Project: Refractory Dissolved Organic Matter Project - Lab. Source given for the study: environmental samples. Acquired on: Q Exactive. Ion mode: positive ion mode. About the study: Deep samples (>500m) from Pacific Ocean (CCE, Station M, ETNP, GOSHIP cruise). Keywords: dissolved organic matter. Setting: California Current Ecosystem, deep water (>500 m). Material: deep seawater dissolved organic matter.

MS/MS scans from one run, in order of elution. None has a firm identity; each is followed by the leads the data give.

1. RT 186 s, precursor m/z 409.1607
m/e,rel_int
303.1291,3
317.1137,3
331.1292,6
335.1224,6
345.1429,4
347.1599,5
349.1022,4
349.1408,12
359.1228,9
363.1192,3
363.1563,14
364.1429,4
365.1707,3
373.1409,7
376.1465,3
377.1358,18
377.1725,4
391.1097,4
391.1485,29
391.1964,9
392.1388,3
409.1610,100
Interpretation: Tentative composition C22H26NaO6+. A better scan would help confirm this.

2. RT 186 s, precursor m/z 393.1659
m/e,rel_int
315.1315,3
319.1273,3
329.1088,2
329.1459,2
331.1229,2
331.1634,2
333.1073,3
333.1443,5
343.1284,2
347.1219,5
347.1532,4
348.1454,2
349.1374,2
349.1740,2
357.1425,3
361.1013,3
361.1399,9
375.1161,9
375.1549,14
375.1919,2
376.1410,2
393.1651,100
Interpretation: Tentative composition C22H26NaO5+. A better scan would help confirm this.

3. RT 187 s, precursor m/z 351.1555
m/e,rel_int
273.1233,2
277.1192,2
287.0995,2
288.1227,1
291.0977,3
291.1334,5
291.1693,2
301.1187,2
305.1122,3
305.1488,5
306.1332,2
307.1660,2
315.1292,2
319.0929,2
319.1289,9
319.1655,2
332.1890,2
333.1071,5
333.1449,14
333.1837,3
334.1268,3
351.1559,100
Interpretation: Mass differences fit H2O to 333.1449, CH4O to 319.1289, CH2O2 to 305.1488, C2H4O2 to 291.1334.

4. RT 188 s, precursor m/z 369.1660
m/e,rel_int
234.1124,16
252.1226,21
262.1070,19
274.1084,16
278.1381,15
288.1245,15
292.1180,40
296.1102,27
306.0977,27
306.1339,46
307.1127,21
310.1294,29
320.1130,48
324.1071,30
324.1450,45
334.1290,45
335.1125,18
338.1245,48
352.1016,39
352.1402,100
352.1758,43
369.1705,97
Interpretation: Mass differences fit H2O + NH3 to 334.1290, CH3NO to 324.1450, C2H7N to 324.1071.

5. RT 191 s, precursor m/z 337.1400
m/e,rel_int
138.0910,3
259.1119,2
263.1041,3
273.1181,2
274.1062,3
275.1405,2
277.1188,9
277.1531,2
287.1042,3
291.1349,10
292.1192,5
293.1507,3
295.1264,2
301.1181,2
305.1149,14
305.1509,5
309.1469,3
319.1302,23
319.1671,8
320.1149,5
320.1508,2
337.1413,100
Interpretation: Mass differences fit CO2 to 293.1507, CH3NO to 292.1192, CH2O2 to 291.1349, C2H4O2 to 277.1188. By mass alone: 138.0910 C8H12NO+.

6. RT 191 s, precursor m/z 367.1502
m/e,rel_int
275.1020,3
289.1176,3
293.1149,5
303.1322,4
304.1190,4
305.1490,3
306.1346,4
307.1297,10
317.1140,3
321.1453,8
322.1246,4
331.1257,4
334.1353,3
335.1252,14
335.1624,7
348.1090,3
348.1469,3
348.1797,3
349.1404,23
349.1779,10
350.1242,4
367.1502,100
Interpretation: Tentative composition C20H24NaO5+. A better scan would help confirm this.

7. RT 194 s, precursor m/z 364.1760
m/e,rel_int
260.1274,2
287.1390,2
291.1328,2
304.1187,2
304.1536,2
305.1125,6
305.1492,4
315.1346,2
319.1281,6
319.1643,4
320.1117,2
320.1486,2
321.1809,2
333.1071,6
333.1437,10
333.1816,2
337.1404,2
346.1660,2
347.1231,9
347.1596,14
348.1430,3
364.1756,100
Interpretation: Mass differences fit H2O to 346.1660, C2H4O2 to 304.1536.

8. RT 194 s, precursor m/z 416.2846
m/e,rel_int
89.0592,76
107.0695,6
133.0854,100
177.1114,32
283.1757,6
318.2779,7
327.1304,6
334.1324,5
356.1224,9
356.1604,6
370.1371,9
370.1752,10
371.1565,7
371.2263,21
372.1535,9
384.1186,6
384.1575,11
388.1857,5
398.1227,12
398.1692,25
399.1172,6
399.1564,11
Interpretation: Tentative composition C18H42NO9+.
Candidates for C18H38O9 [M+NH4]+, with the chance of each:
3,6,9,12,15,18,21,24-octaoxahexacosan-1-ol, CCOCCOCCOCCOCCOCCOCCOCCOCCO (0.30)
none of these (0.70)
Assigned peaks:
371.2263: C16H35O9+
177.1114: C8H17O4+
133.0854: C6H13O3+
107.0695: C4H11O3+
89.0592: C4H9O2+

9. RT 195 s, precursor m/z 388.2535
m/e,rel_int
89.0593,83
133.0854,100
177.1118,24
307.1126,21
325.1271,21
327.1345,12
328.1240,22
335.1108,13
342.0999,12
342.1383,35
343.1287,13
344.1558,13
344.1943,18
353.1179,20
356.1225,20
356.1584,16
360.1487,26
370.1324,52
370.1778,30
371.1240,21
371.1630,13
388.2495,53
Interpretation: [M+NH4]+ of C16H34O9, probably Octaethylene glycol, OCCOCCOCCOCCOCCOCCOCCOCCO.

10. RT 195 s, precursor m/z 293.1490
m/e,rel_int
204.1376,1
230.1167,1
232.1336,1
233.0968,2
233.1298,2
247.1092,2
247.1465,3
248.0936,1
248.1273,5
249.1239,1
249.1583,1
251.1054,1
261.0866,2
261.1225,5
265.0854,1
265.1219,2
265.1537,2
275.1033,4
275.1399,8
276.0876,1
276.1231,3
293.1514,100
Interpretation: Mass differences fit NH3 to 276.1231, CO to 265.1537, CH4O to 261.1225, CH3NO to 248.1273.

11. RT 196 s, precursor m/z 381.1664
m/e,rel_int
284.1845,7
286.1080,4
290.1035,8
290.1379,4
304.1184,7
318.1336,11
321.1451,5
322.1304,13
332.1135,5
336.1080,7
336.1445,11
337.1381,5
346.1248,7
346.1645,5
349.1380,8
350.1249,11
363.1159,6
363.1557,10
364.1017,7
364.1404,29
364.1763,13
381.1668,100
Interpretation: Tentative composition C19H21N6O3+. A better scan would help confirm this.

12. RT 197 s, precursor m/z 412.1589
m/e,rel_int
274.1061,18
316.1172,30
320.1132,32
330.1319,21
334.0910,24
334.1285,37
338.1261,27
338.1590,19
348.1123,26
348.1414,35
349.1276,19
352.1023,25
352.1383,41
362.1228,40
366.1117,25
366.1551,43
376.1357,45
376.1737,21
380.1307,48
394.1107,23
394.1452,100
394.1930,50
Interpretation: Tentative composition C19H26NO9+. A better scan would help confirm this.

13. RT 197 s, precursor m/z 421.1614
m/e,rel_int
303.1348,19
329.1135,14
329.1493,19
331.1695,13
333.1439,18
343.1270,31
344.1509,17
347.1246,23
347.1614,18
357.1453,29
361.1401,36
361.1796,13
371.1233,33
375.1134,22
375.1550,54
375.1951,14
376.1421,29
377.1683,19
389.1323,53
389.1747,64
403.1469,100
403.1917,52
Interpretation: Mass differences fit CH2O2 to 375.1550, C2H4O2 to 361.1401, CH2O2 + H2O to 357.1453, C2H2O3 to 347.1614.

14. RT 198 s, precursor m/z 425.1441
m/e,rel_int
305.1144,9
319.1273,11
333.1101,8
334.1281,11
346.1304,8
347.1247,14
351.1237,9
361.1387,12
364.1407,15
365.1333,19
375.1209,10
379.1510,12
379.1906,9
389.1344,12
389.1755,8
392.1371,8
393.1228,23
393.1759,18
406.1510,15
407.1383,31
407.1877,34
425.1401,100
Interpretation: Tentative composition C20H25O10+. This spectrum alone may not be enough to confirm it.

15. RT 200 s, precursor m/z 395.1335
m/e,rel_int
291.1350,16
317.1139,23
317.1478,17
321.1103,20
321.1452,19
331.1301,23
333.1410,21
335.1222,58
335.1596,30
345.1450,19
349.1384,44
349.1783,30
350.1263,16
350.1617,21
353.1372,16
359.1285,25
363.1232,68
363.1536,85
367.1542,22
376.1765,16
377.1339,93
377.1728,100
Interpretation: Tentative composition C19H23O9+. A better scan would help confirm this.
